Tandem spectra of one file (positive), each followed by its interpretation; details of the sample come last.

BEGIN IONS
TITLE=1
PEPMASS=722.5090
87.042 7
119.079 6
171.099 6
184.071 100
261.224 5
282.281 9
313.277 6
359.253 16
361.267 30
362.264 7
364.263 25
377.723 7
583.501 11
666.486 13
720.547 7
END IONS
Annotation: Tentative composition C41H73NO7P+. Likely class: Glycerophospholipids. RT = 8.4 min.
Fragment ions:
- 666.486 C38H69NO6P+

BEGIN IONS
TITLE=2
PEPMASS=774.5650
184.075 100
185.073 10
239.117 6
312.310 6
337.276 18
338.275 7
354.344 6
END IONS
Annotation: Tentative composition C42H81NO9P+. This scan alone may not settle the call. RT = 9.2 min.
Fragment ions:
- 337.276 C24H35N+•

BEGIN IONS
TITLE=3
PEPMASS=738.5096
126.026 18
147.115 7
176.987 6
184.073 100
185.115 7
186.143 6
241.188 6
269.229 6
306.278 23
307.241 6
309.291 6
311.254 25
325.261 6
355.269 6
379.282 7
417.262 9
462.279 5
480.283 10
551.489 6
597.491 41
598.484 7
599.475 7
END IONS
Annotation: Tentative composition C41H73NO8P+. Likely class: Glycerophospholipids. RT = 9.2 min.
Fragment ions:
- 306.278 C20H36NO+
- 379.282 C23H39O4+
- 462.279 C26H41NO4P+
- 598.484 C38H64NO4+

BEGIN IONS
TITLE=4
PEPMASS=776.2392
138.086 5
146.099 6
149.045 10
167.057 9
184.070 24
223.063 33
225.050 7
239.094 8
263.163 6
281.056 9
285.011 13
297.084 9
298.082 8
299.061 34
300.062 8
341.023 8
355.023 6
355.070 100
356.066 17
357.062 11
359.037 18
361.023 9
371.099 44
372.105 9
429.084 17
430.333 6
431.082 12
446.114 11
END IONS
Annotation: Reads as siloxane background ion. This scan alone may not settle the call. RT = 10.2 min

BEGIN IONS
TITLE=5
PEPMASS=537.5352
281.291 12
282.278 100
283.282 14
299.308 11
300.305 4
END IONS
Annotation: Likely formula C34H68N2O2 ([M+H]+, ion C34H69N2O2+). This scan alone may not settle the call. RT = 10.2 min.
Fragment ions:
- 282.278 C18H36NO+
Chance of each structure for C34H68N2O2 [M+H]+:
- N-[2-(hexadecanoylamino)ethyl]hexadecanamide, CCCCCCCCCCCCCCCC(=O)NCCNC(=O)CCCCCCCCCCCCCCC 0.45
- none of these 0.55

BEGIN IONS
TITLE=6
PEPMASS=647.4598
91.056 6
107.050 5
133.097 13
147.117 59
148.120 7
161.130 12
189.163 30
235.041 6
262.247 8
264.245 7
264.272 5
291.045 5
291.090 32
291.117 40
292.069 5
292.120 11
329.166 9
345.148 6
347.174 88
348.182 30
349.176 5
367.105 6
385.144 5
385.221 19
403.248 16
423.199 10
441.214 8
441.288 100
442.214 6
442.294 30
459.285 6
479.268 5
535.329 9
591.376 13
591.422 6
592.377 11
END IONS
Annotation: [M+H]+ of C42H63O3P; a weak lead is Irgafos 168, CC(C)(C)c1ccc(OP(Oc2ccc(C(C)(C)C)cc2C(C)(C)C)Oc2ccc(C(C)(C)C)cc2C(C)(C)C)c(C(C)(C)C)c1 or something close to it. Likely class: Benzene and substituted derivatives. RT = 10.5 min.
Fragment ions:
- 147.117 C11H15+
- 189.163 C14H21+
- 291.117 C23H15+
- 347.174 C20H28O3P+
- 348.182 C20H29O3P+•
- 479.268 C30H40O3P+
- 535.329 C34H48O3P+
Chance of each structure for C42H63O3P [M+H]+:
- Irgafos 168, CC(C)(C)c1ccc(OP(Oc2ccc(C(C)(C)C)cc2C(C)(C)C)Oc2ccc(C(C)(C)C)cc2C(C)(C)C)c(C(C)(C)C)c1 0.44
- tris(2,6-ditert-butylphenyl) phosphite, CC(C)(C)c1cccc(C(C)(C)C)c1OP(Oc1c(C(C)(C)C)cccc1C(C)(C)C)Oc1c(C(C)(C)C)cccc1C(C)(C)C 0.08
- none of these 0.48

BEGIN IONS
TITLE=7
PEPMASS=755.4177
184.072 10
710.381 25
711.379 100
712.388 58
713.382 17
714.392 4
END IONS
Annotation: Formula: undetermined. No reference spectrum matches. RT = 10.6 min

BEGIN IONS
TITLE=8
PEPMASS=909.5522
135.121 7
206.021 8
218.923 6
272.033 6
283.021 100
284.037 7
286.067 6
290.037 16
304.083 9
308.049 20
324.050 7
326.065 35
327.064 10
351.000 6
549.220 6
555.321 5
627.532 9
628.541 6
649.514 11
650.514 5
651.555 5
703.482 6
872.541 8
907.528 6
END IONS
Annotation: Probably PI 38:4, C47H83O13P, as [M+Na]+. This scan alone may not settle the call. RT = 13.2 min.
Fragment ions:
- 549.220 C26H39NaO9P+
- 555.321 C31H49NaO5P+

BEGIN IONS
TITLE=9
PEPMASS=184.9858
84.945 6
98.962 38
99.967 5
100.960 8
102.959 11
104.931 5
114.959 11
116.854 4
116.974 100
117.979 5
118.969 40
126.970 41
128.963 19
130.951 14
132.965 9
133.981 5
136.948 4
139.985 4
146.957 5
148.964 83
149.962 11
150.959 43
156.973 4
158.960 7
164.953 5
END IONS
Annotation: Reads as inorganic or metal-containing ion. RT = 13.3 min

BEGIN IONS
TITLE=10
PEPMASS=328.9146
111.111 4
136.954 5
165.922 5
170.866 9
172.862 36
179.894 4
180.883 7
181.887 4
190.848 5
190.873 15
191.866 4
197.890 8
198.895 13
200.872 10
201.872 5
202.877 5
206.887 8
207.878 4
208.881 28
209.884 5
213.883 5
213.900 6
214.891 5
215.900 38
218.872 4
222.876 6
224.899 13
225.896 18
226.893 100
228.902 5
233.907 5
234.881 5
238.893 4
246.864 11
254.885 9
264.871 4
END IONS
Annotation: Reads as inorganic or metal-containing ion. RT = 13.8 min

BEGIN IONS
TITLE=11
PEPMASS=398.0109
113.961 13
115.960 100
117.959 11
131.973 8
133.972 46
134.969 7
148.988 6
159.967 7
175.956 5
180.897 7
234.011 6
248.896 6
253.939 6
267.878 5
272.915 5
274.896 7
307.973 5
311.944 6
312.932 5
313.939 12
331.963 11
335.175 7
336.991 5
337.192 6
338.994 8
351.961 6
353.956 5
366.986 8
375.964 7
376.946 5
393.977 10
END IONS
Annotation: Reads as inorganic or metal-containing ion. This scan alone may not settle the call. RT = 13.8 min

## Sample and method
Instrument: maXis
Run type: blank
Method: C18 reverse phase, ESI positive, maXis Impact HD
Dataset: Antibiotic Mice All Tissue
Keywords: Antibiotics, Bile Acids, Mice tissue
